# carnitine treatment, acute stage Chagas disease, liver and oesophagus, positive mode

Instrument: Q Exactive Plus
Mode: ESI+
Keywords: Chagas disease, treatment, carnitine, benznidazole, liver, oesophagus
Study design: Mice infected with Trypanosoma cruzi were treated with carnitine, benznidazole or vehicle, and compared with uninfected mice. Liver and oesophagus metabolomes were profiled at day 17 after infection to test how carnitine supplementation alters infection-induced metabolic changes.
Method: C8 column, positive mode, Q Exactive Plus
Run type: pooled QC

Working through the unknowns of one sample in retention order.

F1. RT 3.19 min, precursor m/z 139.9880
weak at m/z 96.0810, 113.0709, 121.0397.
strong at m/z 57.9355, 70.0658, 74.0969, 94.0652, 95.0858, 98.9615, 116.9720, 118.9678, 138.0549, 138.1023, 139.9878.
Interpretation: Likely inorganic or metal-containing ion. This scan alone may not settle the call. Estimated probability 0.78.

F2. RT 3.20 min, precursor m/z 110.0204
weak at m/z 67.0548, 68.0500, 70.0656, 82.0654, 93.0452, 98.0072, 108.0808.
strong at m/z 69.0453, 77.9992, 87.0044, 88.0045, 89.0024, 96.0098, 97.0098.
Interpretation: Reads as magnesium adduct ion (MgC2H4N3O+). This scan alone may not settle the call. Estimated probability 0.89.

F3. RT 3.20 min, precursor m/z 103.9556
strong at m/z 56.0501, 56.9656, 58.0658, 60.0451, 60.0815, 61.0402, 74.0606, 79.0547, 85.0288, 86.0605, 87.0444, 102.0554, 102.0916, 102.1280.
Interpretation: Not annotated.

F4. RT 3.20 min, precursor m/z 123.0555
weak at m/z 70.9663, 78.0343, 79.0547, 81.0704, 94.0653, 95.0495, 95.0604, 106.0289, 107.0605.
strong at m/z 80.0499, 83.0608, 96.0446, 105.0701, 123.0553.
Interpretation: [M+H]+ of C6H6N2O; a weak lead is Nicotinamide, NC(=O)c1cccnc1 or something close to it. Estimated probability 0.65.
Peaks: 80.0499 = C5H6N+ loss of HNCO; 95.0604 = C5H7N2+ loss of CO; 96.0446 = C5H6NO+ loss of HCN; 106.0289 = C6H4NO+ loss of NH3; 123.0553 = C6H7N2O+ (precursor)
Chance of each structure for C6H6N2O [M+H]+: 0.43 Nicotinamide, NC(=O)c1cccnc1; 0.57 other

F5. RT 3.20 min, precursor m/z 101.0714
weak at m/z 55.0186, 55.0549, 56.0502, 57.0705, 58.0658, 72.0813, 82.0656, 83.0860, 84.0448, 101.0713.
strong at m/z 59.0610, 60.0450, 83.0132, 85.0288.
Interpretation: Likely formula C4H8N2O ([M+H]+, ion C4H9N2O+). Class: Carboxylic acids and derivatives. Estimated probability 0.87.
Peaks: 55.0186 = C3H3O+ loss of CH6N2; 56.0502 = C3H6N+ loss of CH3NO; 58.0658 = C3H8N+ loss of HNCO; 59.0610 = C2H7N2+ loss of C2H2O; 60.0450 = C2H6NO+ loss of C2H3N; 84.0448 = C4H6NO+ loss of NH3; 101.0713 = C4H9N2O+ (precursor)
Chance of each structure for C4H8N2O [M+H]+: 0.20 CC(=O)N(C)C=N (in silico); 0.80 other

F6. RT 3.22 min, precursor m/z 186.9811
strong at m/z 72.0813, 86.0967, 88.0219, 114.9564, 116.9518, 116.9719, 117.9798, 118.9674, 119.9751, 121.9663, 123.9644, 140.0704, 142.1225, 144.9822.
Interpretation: Unknown.

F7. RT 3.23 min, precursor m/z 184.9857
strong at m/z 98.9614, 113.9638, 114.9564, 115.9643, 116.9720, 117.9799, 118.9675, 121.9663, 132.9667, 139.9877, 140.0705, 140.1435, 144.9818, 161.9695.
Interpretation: Unassigned.

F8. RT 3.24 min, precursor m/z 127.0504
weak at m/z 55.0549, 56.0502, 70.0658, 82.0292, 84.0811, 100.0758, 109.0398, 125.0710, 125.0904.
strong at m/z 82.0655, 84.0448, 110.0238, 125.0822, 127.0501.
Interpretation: Likely formula C5H6N2O2 ([M+H]+, ion C5H7N2O2+).

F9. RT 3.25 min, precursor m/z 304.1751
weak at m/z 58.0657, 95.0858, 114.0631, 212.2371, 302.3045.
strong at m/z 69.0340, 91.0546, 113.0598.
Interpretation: Likely C=C(C)C(=O)OCCOCCOCCOC(=O)C(=C)C (C14H22O6, [M+NH4]+). Class: Carboxylic acids and derivatives. Estimated probability 0.75.
Peaks: 69.0340 = C4H5O+ (piece *C(=O)C(=C)C); 91.0546 = C7H7+; 113.0598 = C6H9O2+ (piece *CCOC(=O)C(=C)C)
Chance of each structure for C14H22O6 [M+NH4]+: 0.75 C=C(C)C(=O)OCCOCCOCCOC(=O)C(=C)C; 0.25 other

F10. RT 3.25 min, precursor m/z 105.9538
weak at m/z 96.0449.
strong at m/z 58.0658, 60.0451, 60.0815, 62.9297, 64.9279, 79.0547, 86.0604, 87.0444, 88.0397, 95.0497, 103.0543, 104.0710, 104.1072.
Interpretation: Not annotated.

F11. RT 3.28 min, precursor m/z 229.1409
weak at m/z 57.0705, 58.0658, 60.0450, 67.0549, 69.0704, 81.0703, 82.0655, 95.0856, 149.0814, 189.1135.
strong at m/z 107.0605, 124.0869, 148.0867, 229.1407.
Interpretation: Fragments with one fitting formula: 148.0867 C8H10N3+, 124.0869 C6H10N3+, 107.0605 C6H7N2+, 82.0655 C5H8N+, 57.0705 C4H9+. Candidate ion formulas, none certain: C8H17N6O2+, score 0.20.

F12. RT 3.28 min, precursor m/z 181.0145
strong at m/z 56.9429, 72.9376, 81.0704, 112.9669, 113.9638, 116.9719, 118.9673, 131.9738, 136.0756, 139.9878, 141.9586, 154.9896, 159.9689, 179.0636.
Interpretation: No confident match or formula.

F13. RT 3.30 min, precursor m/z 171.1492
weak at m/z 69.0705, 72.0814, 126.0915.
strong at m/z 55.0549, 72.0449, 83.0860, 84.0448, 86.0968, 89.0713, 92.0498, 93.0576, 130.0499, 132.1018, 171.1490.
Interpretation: Likely formula C9H18N2O ([M+H]+, ion C9H19N2O+). Estimated probability 0.89.
Peaks: 55.0549 = C4H7+; 69.0705 = C5H9+; 72.0449 = C3H6NO+ loss of C6H13N; 72.0814 = C4H10N+ loss of C5H9NO; 83.0860 = C6H11+ loss of C3H8N2O; 84.0448 = C4H6NO+ loss of C5H13N; 86.0968 = C5H12N+ loss of C4H7NO; 89.0713 = C3H9N2O+ loss of C6H10; 92.0498 = C6H6N+ loss of C3H13NO; 93.0576 = C6H7N+•; 126.0915 = C7H12NO+ loss of C2H7N; 171.1490 = C9H19N2O+ (precursor)
Chance of each structure for C9H18N2O [M+H]+: 0.35 3-Cyclohexyl-1,1-dimethylurea, CN(C)C(=O)NC1CCCCC1; 0.65 other

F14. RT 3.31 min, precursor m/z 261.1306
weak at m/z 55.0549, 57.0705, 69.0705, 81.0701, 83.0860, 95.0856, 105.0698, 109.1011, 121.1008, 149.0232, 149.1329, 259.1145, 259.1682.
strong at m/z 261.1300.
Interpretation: Best ion formula, uncertain: C10H22NaO6+. Another ion of the same compound would help confirm this. Estimated probability 0.71.
Peaks: 55.0549 = C4H7+; 57.0705 = C4H9+; 69.0705 = C5H9+; 81.0701 = C6H9+; 83.0860 = C6H11+; 95.0856 = C7H11+; 105.0698 = C8H9+; 109.1011 = C8H13+; 121.1008 = C9H13+; 261.1300 = C10H22NaO6+ (precursor)

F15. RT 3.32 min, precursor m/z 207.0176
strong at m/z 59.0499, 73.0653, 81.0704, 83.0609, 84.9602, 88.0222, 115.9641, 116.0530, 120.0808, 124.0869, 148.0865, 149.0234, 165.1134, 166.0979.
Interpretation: Fragments with one fitting formula: 83.0609 C4H7N2+, 59.0499 C3H7O+.

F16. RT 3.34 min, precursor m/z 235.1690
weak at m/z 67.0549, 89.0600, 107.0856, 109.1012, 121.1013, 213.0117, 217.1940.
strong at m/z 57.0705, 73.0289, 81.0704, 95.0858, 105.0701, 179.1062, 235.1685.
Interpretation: Losses from the precursor: C4H8 to 179.1062. Candidate ion formulas, none certain: C15H23O2+, score 0.76. If C15H23O2+: fragments: 179.1062 C11H15O2+, 121.1013 C9H13+, 109.1012 C8H13+, 107.0856 C8H11+, 105.0701 C8H9+, 95.0858 C7H11+, 81.0704 C6H9+, 73.0289 C3H5O2+, 67.0549 C5H7+, 57.0705 C4H9+.

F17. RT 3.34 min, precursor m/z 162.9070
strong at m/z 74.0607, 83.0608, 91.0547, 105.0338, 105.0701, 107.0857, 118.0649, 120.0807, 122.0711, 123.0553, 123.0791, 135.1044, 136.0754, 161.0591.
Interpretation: Not annotated.

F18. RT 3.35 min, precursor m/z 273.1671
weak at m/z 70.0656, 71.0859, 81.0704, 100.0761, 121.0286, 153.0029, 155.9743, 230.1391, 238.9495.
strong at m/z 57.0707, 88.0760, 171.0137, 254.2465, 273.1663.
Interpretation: Fragments with one fitting formula: 100.0761 C5H10NO+, 88.0760 C4H10NO+, 81.0704 C6H9+, 71.0859 C5H11+, 70.0656 C4H8N+, 57.0707 C4H9+.

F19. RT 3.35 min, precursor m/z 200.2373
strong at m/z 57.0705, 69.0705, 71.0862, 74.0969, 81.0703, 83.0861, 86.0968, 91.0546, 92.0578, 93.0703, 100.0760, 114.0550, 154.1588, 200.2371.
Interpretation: Best ion formula, uncertain: C13H30N+. Estimated probability 0.81.
Peaks: 57.0705 = C4H9+; 69.0705 = C5H9+; 71.0862 = C5H11+; 74.0969 = C4H12N+; 83.0861 = C6H11+; 86.0968 = C5H12N+; 200.2371 = C13H30N+ (precursor)

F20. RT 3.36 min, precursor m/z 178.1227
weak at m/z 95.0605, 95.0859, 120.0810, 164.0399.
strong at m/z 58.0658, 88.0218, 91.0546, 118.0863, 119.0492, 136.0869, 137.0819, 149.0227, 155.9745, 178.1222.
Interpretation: Likely formula C11H15NO ([M+H]+, ion C11H16NO+). Estimated probability 0.86.
Peaks: 58.0658 = C3H8N+; 91.0546 = C7H7+ loss of C4H9NO; 95.0859 = C7H11+ loss of C4H5NO; 119.0492 = C8H7O+ loss of C3H9N; 120.0810 = C8H10N+ loss of C3H6O; 178.1222 = C11H16NO+ (precursor)

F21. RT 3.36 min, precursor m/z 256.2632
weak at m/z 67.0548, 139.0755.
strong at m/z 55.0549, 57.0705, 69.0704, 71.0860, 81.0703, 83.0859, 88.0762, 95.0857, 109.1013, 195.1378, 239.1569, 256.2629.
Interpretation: Ion formula C16H34NO+; adduct and structure open. Estimated probability 1.00.
Peaks: 55.0549 = C4H7+; 57.0705 = C4H9+; 67.0548 = C5H7+; 69.0704 = C5H9+; 71.0860 = C5H11+; 81.0703 = C6H9+; 83.0859 = C6H11+; 88.0762 = C4H10NO+; 95.0857 = C7H11+; 109.1013 = C8H13+; 256.2629 = C16H34NO+ (precursor)

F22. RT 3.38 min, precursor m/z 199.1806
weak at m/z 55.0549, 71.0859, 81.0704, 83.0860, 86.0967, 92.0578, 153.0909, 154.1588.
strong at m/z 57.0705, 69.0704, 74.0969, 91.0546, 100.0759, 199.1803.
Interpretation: Best ion formula, uncertain: C11H23N2O+. Another ion of the same compound would help confirm this. Estimated probability 0.78.
Peaks: 55.0549 = C4H7+; 57.0705 = C4H9+; 69.0704 = C5H9+; 71.0859 = C5H11+; 74.0969 = C4H12N+; 81.0704 = C6H9+; 83.0860 = C6H11+; 86.0967 = C5H12N+; 91.0546 = C7H7+; 100.0759 = C5H10NO+ loss of C6H13N; 154.1588 = C10H20N+ loss of CH3NO; 199.1803 = C11H23N2O+ (precursor)

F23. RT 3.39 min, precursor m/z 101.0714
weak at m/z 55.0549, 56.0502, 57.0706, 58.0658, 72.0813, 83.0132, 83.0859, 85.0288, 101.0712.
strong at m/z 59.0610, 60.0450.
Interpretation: Likely formula C4H8N2O ([M+H]+, ion C4H9N2O+). Class: Carboxylic acids and derivatives. Estimated probability 0.88.
Peaks: 56.0502 = C3H6N+ loss of CH3NO; 58.0658 = C3H8N+ loss of HNCO; 59.0610 = C2H7N2+ loss of C2H2O; 60.0450 = C2H6NO+ loss of C2H3N; 101.0712 = C4H9N2O+ (precursor)
Chance of each structure for C4H8N2O [M+H]+: 0.20 CC(=O)N(C)C=N (in silico); 0.80 other

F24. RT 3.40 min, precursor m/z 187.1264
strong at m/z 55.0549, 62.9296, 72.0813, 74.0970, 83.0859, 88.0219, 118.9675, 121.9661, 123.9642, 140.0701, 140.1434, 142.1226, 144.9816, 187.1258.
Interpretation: Best ion formula, uncertain: C9H19N2S+. This spectrum alone may not be enough to confirm it.

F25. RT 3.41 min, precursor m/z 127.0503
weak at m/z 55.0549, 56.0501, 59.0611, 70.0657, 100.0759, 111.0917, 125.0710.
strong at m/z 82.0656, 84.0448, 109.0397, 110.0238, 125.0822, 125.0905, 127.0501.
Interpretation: Likely formula C5H6N2O2 ([M+H]+, ion C5H7N2O2+).

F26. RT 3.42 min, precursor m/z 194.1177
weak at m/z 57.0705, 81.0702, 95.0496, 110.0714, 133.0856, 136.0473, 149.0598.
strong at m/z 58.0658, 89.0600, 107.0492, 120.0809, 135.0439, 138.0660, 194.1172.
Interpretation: Ion formula C11H16NO2+; adduct and structure open. This scan alone may not settle the call. Estimated probability 0.97.
Peaks: 57.0705 = C4H9+; 58.0658 = C3H8N+; 81.0702 = C6H9+; 95.0496 = C6H7O+ loss of C5H9NO; 107.0492 = C7H7O+ loss of C4H9NO; 120.0809 = C8H10N+ loss of C3H6O2; 135.0439 = C8H7O2+ loss of C3H9N; 149.0598 = C9H9O2+ loss of C2H7N; 194.1172 = C11H16NO2+ (precursor)

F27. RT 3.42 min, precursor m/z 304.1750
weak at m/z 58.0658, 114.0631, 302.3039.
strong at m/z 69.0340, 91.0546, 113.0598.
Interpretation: Likely C=C(C)C(=O)OCCOCCOCCOC(=O)C(=C)C (C14H22O6, [M+NH4]+). Class: Carboxylic acids and derivatives. Estimated probability 0.75.
Peaks: 69.0340 = C4H5O+ (piece *C(=O)C(=C)C); 91.0546 = C7H7+; 113.0598 = C6H9O2+ (piece *CCOC(=O)C(=C)C)
Chance of each structure for C14H22O6 [M+NH4]+: 0.75 C=C(C)C(=O)OCCOCCOCCOC(=O)C(=C)C; 0.25 other

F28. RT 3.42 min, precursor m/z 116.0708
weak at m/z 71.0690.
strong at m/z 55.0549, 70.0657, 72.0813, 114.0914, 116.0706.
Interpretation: [M+H]+ of C5H9NO2; best candidate, uncertain: Proline, O=C(O)C1CCCN1. Class: Carboxylic acids and derivatives. Estimated probability 0.67.
Peaks: 55.0549 = C4H7+ loss of CH3NO2; 70.0657 = C4H8N+ loss of CH2O2; 72.0813 = C4H10N+ loss of CO2; 116.0706 = C5H10NO2+ (precursor)
Chance of each structure for C5H9NO2 [M+H]+: 0.67 Proline, O=C(O)C1CCCN1; 0.04 2-imino-3-methylbutanoic acid, CC(C)C(=N)C(=O)O; 0.03 2-(prop-1-enylamino)acetic acid, CC=CNCC(=O)O; 0.26 other

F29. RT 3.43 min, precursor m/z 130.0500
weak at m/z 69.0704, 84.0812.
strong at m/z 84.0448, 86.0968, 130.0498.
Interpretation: Ion formula C5H8NO3+; adduct and structure open. Much of the strong signal is not assigned to this ion.
